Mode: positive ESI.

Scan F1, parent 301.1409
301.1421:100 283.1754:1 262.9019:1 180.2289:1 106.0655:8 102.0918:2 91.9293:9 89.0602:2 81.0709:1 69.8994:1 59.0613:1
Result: Ion formula probably C16H22NaO4+. A better scan would help confirm this. Elutes at 933 s.

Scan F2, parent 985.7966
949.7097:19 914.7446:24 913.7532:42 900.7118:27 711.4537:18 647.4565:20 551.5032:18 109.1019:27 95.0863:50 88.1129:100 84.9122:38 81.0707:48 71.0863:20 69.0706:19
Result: Ion formula probably C63H105N2O6+. This ion alone may not settle the call. Elutes at 937 s.
Assigned peaks: 914.7446 C63H96NO3+; 913.7532 C63H97N2O2+; 900.7118 C58H94NO6+; 647.4565 C41H61NO5+•; 551.5032 C35H67O4+; 109.1019 C8H13+; 95.0863 C7H11+; 88.1129 C5H14N+; 81.0707 C6H9+; 71.0863 C5H11+; 69.0706 C5H9+

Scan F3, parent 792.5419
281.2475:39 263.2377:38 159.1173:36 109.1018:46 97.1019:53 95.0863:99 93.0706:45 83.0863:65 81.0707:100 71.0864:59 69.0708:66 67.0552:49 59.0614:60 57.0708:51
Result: By mass alone: 159.1173 C12H15+, 109.1018 C8H13+, 97.1019 C7H13+, 95.0863 C7H11+, 93.0706 C7H9+, 83.0863 C6H11+, 81.0707 C6H9+, 71.0864 C5H11+, 69.0708 C5H9+, 67.0552 C5H7+, 59.0614 C2H7N2+, 57.0708 C4H9+. Elutes at 936 s.

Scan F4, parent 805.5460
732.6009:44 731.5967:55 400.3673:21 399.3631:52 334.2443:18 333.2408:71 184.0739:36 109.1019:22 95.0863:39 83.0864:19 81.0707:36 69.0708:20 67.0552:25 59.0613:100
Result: By mass alone: 109.1019 C8H13+, 95.0863 C7H11+, 83.0864 C6H11+, 81.0707 C6H9+, 69.0708 C5H9+, 67.0552 C5H7+, 59.0613 C2H7N2+. Elutes at 942 s.

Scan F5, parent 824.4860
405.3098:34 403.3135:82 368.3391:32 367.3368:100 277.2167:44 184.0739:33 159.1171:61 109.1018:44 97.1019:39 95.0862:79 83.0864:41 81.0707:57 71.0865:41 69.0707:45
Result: By mass alone: 109.1018 C8H13+, 97.1019 C7H13+, 95.0862 C7H11+, 83.0864 C6H11+, 81.0707 C6H9+, 71.0865 C5H11+, 69.0707 C5H9+. Elutes at 942 s.

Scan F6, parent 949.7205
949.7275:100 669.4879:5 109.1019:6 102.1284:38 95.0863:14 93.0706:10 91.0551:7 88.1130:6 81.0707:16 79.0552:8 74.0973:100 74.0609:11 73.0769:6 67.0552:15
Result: Ion formula probably C61H98NaO6+. A better scan would help confirm this. Some main peaks are unassigned, so the spectrum may be mixed. Elutes at 939 s.

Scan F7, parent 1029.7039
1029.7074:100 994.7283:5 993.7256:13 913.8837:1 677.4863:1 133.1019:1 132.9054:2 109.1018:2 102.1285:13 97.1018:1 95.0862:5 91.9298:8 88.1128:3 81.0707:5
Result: By mass alone: 133.1019 C10H13+, 109.1018 C8H13+, 102.1285 C6H16N+, 97.1018 C7H13+, 95.0862 C7H11+, 88.1128 C5H14N+, 81.0707 C6H9+. Elutes at 931 s.

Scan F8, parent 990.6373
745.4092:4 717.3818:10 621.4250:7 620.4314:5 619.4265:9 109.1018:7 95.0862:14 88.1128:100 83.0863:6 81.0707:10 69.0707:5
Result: By mass alone: 109.1018 C8H13+, 95.0862 C7H11+, 88.1128 C5H14N+, 83.0863 C6H11+, 81.0707 C6H9+, 69.0707 C5H9+. Elutes at 945 s.

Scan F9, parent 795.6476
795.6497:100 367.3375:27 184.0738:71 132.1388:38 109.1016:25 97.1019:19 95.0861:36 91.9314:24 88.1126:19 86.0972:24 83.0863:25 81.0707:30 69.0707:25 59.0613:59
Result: By mass alone: 132.1388 C7H18NO+, 109.1016 C8H13+, 97.1019 C7H13+, 95.0861 C7H11+, 88.1126 C5H14N+, 86.0972 C5H12N+, 83.0863 C6H11+, 81.0707 C6H9+, 69.0707 C5H9+, 59.0613 C2H7N2+. Elutes at 933 s.

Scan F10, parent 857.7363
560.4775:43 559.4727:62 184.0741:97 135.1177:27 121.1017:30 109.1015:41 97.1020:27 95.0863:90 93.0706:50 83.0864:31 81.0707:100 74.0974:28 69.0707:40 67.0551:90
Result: By mass alone: 135.1177 C10H15+, 121.1017 C9H13+, 109.1015 C8H13+, 97.1020 C7H13+, 95.0863 C7H11+, 93.0706 C7H9+, 83.0864 C6H11+, 81.0707 C6H9+, 74.0974 C4H12N+, 69.0707 C5H9+, 67.0551 C5H7+. Elutes at 940 s.

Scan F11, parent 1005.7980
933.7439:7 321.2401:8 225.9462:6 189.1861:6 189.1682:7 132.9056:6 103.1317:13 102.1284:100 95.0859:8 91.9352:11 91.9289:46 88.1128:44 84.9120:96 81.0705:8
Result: By mass alone: 102.1284 C6H16N+, 95.0859 C7H11+, 88.1128 C5H14N+, 81.0705 C6H9+. Elutes at 933 s.

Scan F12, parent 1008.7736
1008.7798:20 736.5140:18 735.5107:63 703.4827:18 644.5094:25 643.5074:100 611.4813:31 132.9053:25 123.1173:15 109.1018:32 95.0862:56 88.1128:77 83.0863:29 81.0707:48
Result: By mass alone: 123.1173 C9H15+, 109.1018 C8H13+, 95.0862 C7H11+, 88.1128 C5H14N+, 83.0863 C6H11+, 81.0707 C6H9+. Elutes at 935 s.

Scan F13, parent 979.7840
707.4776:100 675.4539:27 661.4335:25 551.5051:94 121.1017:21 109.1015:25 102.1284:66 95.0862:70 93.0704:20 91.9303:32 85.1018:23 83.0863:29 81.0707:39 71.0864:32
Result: By mass alone: 121.1017 C9H13+, 109.1015 C8H13+, 102.1284 C6H16N+, 95.0862 C7H11+, 93.0704 C7H9+, 85.1018 C6H13+, 83.0863 C6H11+, 81.0707 C6H9+, 71.0864 C5H11+. Elutes at 932 s.

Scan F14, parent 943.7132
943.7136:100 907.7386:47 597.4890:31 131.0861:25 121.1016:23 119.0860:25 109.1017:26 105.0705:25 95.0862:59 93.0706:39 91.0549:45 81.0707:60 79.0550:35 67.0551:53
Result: Neutral losses: HCl to 907.7386. By mass alone: 131.0861 C10H11+, 121.1016 C9H13+, 119.0860 C9H11+, 109.1017 C8H13+, 105.0705 C8H9+, 95.0862 C7H11+, 93.0706 C7H9+, 91.0549 C7H7+, 81.0707 C6H9+, 79.0550 C6H7+, 67.0551 C5H7+. Often a marker: 91.0549 (benzyl or tropylium); isomers are possible. Elutes at 932 s.

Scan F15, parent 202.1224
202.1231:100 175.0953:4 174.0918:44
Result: [M+H]+ of C13H15NO; best candidate, uncertain: 6-ethoxy-2,4-dimethylquinoline, CCOc1ccc2nc(C)cc(C)c2c1. Elutes at 939 s.
Assigned peaks: 202.1231 precursor; 174.0918 C11H12NO+
Chance of each structure for C13H15NO [M+H]+: 6-ethoxy-2,4-dimethylquinoline, CCOc1ccc2nc(C)cc(C)c2c1: 66%; not listed: 34%

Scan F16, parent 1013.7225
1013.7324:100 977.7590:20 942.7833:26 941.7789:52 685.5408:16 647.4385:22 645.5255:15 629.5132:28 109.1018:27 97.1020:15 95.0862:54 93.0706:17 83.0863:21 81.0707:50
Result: By mass alone: 109.1018 C8H13+, 97.1020 C7H13+, 95.0862 C7H11+, 93.0706 C7H9+, 83.0863 C6H11+, 81.0707 C6H9+. Elutes at 932 s.

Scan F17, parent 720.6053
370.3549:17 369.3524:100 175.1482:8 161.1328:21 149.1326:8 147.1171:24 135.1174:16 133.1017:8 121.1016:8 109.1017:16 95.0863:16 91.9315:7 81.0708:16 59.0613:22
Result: By mass alone: 135.1174 C10H15+, 133.1017 C10H13+, 121.1016 C9H13+, 109.1017 C8H13+, 95.0863 C7H11+, 81.0708 C6H9+, 59.0613 C2H7N2+. Elutes at 934 s.

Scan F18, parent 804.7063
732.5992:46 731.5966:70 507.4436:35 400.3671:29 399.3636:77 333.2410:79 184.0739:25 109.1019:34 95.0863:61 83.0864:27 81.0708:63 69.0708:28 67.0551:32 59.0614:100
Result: By mass alone: 109.1019 C8H13+, 95.0863 C7H11+, 83.0864 C6H11+, 81.0708 C6H9+, 69.0708 C5H9+, 67.0551 C5H7+, 59.0614 C2H7N2+. Elutes at 940 s.

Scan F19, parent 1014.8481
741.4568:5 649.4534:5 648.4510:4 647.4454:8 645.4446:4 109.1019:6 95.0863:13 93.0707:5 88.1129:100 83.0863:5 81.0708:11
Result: By mass alone: 109.1019 C8H13+, 95.0863 C7H11+, 88.1129 C5H14N+, 81.0708 C6H9+. Elutes at 941 s.

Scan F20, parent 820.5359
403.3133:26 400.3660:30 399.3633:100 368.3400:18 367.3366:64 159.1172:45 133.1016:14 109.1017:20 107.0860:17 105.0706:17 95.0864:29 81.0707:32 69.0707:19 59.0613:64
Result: By mass alone: 133.1016 C10H13+, 109.1017 C8H13+, 107.0860 C8H11+, 105.0706 C8H9+, 95.0864 C7H11+, 81.0707 C6H9+, 69.0707 C5H9+, 59.0613 C2H7N2+. Elutes at 936 s.

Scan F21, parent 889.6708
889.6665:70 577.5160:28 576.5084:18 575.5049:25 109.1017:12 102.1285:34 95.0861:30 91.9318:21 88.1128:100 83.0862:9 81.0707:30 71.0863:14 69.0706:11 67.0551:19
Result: Ion formula C55H94KO6+; adduct and structure open. This ion alone may not settle the call. Elutes at 937 s.
Assigned peaks: 889.6665 precursor; 577.5160 C39H70K+; 576.5084 C39H69K+•; 575.5049 C37H67O4+; 109.1017 C8H13+; 95.0861 C7H11+; 83.0862 C6H11+; 81.0707 C6H9+; 71.0863 C5H11+; 69.0706 C5H9+; 67.0551 C5H7+

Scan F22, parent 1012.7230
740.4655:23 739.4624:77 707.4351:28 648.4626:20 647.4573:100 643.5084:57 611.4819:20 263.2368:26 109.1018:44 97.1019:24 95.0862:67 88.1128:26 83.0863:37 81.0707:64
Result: By mass alone: 109.1018 C8H13+, 97.1019 C7H13+, 95.0862 C7H11+, 88.1128 C5H14N+, 83.0863 C6H11+, 81.0707 C6H9+. Elutes at 943 s.

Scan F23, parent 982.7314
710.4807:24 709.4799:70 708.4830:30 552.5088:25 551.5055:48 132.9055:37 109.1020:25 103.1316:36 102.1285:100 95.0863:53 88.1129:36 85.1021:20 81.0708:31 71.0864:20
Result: Ion formula probably C61H101KNO6+. This ion alone may not settle the call. Elutes at 941 s.
Assigned peaks: 709.4799 C42H70KO6+; 708.4830 C45H67KNO3+; 551.5055 C35H67O4+; 109.1020 C8H13+; 102.1285 C6H16N+; 95.0863 C7H11+; 88.1129 C5H14N+; 85.1021 C6H13+; 81.0708 C6H9+; 71.0864 C5H11+

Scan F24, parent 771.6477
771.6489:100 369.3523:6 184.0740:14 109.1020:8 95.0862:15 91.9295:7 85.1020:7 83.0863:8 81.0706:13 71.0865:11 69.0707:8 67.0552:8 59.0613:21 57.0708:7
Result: By mass alone: 109.1020 C8H13+, 95.0862 C7H11+, 85.1020 C6H13+, 83.0863 C6H11+, 81.0706 C6H9+, 71.0865 C5H11+, 69.0707 C5H9+, 67.0552 C5H7+, 59.0613 C2H7N2+, 57.0708 C4H9+. Elutes at 945 s.

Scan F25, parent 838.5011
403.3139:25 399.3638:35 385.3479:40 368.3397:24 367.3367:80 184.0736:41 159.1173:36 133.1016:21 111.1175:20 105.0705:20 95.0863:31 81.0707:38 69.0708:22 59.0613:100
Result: By mass alone: 159.1173 C12H15+, 133.1016 C10H13+, 111.1175 C8H15+, 105.0705 C8H9+, 95.0863 C7H11+, 81.0707 C6H9+, 69.0708 C5H9+, 59.0613 C2H7N2+. Elutes at 932 s.

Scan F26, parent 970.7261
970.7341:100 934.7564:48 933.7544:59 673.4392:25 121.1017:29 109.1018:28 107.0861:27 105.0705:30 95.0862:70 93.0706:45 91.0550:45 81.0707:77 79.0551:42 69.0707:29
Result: Neutral losses: HCl to 934.7564. By mass alone: 121.1017 C9H13+, 109.1018 C8H13+, 107.0861 C8H11+, 105.0705 C8H9+, 95.0862 C7H11+, 93.0706 C7H9+, 91.0550 C7H7+, 81.0707 C6H9+, 79.0551 C6H7+, 69.0707 C5H9+. Often a marker: 91.0550 (benzyl or tropylium); isomers are possible. Elutes at 933 s.

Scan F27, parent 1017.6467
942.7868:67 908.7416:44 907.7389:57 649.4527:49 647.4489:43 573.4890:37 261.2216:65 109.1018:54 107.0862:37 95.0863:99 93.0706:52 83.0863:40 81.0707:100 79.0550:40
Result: By mass alone: 109.1018 C8H13+, 107.0862 C8H11+, 95.0863 C7H11+, 93.0706 C7H9+, 83.0863 C6H11+, 81.0707 C6H9+, 79.0550 C6H7+. Elutes at 933 s.

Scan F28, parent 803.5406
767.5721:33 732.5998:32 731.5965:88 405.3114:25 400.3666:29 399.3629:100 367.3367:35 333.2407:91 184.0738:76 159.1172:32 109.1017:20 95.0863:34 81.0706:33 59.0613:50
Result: Ion formula probably C46H77NO8P+. What was isolated is the M+1 isotope of that ion. Elutes at 943 s.

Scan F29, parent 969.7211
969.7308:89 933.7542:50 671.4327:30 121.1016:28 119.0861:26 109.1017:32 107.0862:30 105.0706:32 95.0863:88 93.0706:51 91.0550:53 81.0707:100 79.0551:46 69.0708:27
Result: Neutral losses: HCl to 933.7542. By mass alone: 121.1016 C9H13+, 119.0861 C9H11+, 109.1017 C8H13+, 107.0862 C8H11+, 105.0706 C8H9+, 95.0863 C7H11+, 93.0706 C7H9+, 91.0550 C7H7+, 81.0707 C6H9+, 79.0551 C6H7+, 69.0708 C5H9+. Often a marker: 91.0550 (benzyl or tropylium); isomers are possible. Elutes at 934 s.

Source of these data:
Sample origin: Homo sapiens
Instrument: Q-Exactive
Preparation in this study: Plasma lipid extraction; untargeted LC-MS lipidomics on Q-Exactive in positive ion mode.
Clinical group: early-stage lung cancer
Method: positive mode LC-MS, Q-Exactive
Material: plasma
Data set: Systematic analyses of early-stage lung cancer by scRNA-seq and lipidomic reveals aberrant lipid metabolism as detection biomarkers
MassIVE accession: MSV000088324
